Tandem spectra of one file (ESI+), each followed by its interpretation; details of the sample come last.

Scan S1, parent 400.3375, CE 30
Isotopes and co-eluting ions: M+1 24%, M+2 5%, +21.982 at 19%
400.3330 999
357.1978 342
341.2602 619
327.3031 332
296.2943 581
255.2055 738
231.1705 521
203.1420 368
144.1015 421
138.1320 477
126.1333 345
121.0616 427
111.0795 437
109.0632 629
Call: Low-mass fragments fit 111.0795 C7H11O+. Formula: undetermined. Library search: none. It comes off at 533 s.

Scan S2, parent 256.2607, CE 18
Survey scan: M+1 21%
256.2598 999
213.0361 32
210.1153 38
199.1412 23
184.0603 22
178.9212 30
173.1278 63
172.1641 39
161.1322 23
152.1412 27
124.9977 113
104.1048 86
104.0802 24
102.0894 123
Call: Tentative composition C16H34NO+. A better scan would help confirm this. It comes off at 535 s.

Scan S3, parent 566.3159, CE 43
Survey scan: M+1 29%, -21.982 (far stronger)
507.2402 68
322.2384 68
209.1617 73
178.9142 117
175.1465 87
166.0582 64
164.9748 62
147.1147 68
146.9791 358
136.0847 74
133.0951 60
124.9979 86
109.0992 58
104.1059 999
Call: A weak lead: LPC 20:4, C28H50NO7P, [M+Na]+. Estimated probability 0.59. It comes off at 539 s.
Peak formulas, by exact mass: m/z 104.1059 C5H14NO+ | m/z 109.0992 C8H13+ | m/z 146.9791 C2H5NaO4P+ | m/z 147.1147 C11H15+ | m/z 175.1465 C13H19+ | m/z 507.2402 C25H41NaO7P+ loss of C3H9N

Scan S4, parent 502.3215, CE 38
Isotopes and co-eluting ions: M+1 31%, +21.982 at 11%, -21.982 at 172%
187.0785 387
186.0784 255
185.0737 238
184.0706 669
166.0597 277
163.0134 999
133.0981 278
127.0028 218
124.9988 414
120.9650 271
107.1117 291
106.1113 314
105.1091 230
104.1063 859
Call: Low-mass fragments fit 104.1063 C5H14NO+. Possible markers: 104.1063 (choline). Formula: undetermined. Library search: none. It comes off at 540 s.

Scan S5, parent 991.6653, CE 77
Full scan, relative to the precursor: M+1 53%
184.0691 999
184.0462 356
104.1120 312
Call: Composition C48H101N2O14P2+; not identified further. Another ion of the same compound would help confirm this. It comes off at 541 s.

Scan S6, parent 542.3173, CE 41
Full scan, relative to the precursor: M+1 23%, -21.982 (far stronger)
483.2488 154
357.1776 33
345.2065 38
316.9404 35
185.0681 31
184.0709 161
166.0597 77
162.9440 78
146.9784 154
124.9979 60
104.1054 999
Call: Probably LPC 18:2, C26H50NO7P, as [M+Na]+. Estimated probability 0.78. It comes off at 542 s.
Peak formulas, by exact mass: m/z 104.1054 C5H14NO+

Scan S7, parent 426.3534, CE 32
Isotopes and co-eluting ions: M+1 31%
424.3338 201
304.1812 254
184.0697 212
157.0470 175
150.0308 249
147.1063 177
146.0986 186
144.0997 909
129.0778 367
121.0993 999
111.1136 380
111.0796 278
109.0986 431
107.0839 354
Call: Tentative composition C25H48NO4+. Estimated probability 0.83. It comes off at 545 s.
Peak formulas, by exact mass: m/z 107.0839 C8H11+ | m/z 111.0796 C7H11O+ | m/z 121.0993 C9H13+ | m/z 144.0997 C7H14NO2+ | m/z 157.0470 C7H9O4+ | m/z 184.0697 C9H12O4+•

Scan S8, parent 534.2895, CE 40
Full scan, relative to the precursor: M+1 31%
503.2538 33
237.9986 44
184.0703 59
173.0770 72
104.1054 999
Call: Probably LPC 16:0, C24H50NO7P, as [M+K]+. Another ion of the same compound would help confirm this. Estimated probability 0.72. It comes off at 546 s.
Peak formulas, by exact mass: m/z 104.1054 C5H14NO+

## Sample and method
Organism: Homo sapiens
Instrument: Agilent 6550 QTOF
Sample: material: follicular fluid; method: RPLC positive mode; sample source: Follicular fluid; fertility status: Control
Title: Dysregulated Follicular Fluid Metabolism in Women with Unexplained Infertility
